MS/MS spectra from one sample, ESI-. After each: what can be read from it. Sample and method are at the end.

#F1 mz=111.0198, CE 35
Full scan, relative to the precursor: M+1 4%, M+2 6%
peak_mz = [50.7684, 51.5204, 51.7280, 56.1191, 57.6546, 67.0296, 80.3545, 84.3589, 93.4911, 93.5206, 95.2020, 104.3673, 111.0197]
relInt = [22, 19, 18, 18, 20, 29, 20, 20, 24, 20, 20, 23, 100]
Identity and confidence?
Ion formula probably C4H3N2O2-. This scan alone may not settle the call. Some main peaks are unassigned, so the spectrum may be mixed. tR 3.3 min.

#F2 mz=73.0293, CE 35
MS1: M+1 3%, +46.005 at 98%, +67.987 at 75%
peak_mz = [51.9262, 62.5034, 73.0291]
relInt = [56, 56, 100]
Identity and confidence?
Composition C3H5O2-; not identified further. Possibly formed in the source. tR 3.4 min.

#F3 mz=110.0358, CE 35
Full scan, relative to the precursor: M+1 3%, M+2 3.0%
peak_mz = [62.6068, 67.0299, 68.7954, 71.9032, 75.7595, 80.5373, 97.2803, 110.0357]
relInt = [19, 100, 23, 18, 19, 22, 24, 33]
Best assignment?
Composition C4H4N3O-; not identified further. This scan alone may not settle the call. tR 3.2 min.

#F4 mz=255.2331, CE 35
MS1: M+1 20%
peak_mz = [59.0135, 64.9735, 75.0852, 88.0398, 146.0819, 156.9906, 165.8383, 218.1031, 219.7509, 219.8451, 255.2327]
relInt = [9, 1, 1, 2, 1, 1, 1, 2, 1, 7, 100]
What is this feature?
Ion C16H31O2-, likely [M-H]- of C16H32O2; structure open. tR 3.3 min.

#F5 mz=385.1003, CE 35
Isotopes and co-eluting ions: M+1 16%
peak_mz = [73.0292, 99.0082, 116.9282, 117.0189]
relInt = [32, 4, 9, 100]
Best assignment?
Ion formula probably C14H17N4O9-. Another ion of the same compound would help confirm this. tR 3.4 min.
Peak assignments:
  117.0189 = C4H5O4-
  73.0292 = C3H5O2-

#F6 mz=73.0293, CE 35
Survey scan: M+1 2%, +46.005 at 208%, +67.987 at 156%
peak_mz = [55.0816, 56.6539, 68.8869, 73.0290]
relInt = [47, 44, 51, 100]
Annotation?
Composition C3H5O2-; not identified further. Possibly formed in the source. tR 3.3 min.

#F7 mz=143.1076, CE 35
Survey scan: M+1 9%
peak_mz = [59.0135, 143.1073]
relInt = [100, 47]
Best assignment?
Ion C8H15O2-, likely [M-H]- of C8H16O2; structure open. tR 3.3 min.
Structure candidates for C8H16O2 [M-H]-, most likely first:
  Hexyl acetate, CCCCCCOC(C)=O, p=0.25
  other, p=0.75
Peak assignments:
  143.1073 = C8H15O2- precursor
  59.0135 = C2H3O2- loss of C6H12

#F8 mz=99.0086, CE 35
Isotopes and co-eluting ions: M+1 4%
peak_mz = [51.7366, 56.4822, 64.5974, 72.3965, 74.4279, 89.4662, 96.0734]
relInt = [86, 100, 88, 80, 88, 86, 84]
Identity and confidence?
Composition C4H3O3-; not identified further. Another ion of the same compound would help confirm this. Some main peaks are unassigned, so the spectrum may be mixed. tR 3.4 min.

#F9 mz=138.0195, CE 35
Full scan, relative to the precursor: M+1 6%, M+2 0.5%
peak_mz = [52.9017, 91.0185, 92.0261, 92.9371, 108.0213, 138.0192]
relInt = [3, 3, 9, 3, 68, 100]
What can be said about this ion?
Ion C6H4NO3-, likely [M-H]- of C6H5NO3; structure open. tR 3.4 min.

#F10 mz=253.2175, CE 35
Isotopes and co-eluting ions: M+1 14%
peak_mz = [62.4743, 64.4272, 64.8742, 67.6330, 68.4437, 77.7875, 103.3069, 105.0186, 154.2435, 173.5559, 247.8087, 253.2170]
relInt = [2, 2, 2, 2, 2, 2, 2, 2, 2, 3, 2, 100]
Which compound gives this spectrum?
Ion formula probably C16H29O2-. This scan alone may not settle the call. tR 3.2 min.

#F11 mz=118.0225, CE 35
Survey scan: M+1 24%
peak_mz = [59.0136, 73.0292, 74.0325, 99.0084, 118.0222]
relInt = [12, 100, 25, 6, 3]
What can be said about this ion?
Likely Succinic acid, O=C(O)CCC(=O)O (C4H6O4, [M-H]-). The selected precursor is its M+1 isotope peak. tR 3.4 min.

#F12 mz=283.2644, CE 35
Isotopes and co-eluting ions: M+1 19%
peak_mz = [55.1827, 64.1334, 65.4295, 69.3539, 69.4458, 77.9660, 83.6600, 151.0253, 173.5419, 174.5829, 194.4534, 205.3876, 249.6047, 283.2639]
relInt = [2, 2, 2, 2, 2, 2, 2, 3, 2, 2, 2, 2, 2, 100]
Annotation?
Ion formula probably C18H35O2-. This scan alone may not settle the call. tR 3.3 min.

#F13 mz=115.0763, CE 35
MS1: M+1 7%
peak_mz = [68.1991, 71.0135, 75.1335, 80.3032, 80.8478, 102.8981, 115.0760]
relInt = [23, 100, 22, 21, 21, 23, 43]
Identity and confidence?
Composition C6H11O2-; not identified further. This scan alone may not settle the call. tR 3.2 min.

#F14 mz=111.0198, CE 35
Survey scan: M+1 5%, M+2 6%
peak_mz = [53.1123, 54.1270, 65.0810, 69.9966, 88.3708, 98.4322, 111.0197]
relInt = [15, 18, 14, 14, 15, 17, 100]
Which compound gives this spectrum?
Ion formula probably C4H3N2O2-. This scan alone may not settle the call. tR 3.3 min.

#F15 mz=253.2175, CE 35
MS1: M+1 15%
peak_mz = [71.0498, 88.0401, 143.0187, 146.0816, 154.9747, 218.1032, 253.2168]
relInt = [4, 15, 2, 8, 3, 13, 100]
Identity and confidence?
Composition C16H29O2-; not identified further. tR 3.3 min.

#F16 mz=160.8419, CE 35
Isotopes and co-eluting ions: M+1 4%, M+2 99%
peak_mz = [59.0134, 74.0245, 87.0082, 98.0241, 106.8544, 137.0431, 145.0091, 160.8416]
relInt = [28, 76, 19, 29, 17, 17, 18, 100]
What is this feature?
No confident formula. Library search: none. tR 3.3 min.

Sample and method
Species: Vibrio cholerae
MS platform: Thermo Fusion Orbitrap
Method: hilic neg
Strain: N16961 background
Material: bacterial cells
This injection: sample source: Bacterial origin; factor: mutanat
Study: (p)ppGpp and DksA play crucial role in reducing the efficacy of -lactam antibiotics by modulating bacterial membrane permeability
